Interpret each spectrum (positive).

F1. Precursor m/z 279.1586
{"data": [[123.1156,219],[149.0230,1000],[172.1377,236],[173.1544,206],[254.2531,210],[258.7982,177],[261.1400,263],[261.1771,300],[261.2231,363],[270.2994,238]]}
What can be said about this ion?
Likely formula C16H22O4 ([M+H]+, ion C16H23O4+). Observed at 5177 s.

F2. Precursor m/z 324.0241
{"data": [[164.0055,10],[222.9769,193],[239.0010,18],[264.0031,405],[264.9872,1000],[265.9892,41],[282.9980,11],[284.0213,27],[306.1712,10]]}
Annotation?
Formula candidates: C11H12NNaO7P+, score 0.34; C6H16NO10P2+, score 0.12. Losses from the precursor: C2H4O2 to 264.0031. Observed at 5183 s.

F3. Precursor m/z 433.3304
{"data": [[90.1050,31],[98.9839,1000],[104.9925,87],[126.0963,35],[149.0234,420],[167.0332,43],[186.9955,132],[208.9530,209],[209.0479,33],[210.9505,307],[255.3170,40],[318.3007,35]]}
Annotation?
Ion formula probably C27H45O4+. This scan alone may not settle the call. Some main peaks are unassigned, so the spectrum may be mixed. Observed at 5191 s.

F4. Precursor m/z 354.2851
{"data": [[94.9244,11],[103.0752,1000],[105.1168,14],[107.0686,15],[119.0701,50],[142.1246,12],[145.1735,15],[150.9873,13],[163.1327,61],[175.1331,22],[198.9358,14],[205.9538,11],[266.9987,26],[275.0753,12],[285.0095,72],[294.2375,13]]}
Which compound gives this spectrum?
Ion formula probably C17H40NO6+. Class: Organooxygen compounds. Observed at 5210 s.
Candidates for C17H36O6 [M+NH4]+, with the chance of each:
- CCCCOCCOCCOCOCCOCCOCCCC 0.47
- none of these 0.53

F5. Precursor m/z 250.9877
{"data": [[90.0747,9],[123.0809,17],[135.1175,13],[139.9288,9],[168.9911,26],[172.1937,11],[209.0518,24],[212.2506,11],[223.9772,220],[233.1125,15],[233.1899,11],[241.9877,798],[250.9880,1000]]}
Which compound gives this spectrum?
Reads as inorganic or metal-containing ion. Observed at 5219 s.

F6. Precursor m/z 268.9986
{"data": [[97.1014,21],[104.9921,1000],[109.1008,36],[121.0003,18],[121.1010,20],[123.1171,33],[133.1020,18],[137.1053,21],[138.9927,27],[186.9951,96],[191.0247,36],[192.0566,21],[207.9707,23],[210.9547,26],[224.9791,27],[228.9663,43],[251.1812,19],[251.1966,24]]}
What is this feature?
Probably not a sample metabolite as such: salt cluster ion, C6H9O6Na4+. Observed at 5221 s.

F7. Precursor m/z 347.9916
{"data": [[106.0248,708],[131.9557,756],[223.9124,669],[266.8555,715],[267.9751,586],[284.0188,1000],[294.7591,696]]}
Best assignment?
Reads as inorganic or metal-containing ion. Observed at 5222 s.

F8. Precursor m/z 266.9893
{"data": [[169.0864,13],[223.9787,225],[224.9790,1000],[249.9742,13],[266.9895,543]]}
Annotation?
Reads as inorganic or metal-containing ion. Observed at 5224 s.

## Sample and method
Organism: Homo sapiens
Acquired on: LTQ Orbitrap Velos
Study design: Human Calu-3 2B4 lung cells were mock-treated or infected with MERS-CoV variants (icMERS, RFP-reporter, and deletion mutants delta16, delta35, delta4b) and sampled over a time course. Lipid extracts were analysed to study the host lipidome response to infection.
Sample: method: lipidomics, positive mode; time: 0 hours; material: Calu-3 2B4 cells; treatment: MERS-CoV delta4b mutant infection
Project: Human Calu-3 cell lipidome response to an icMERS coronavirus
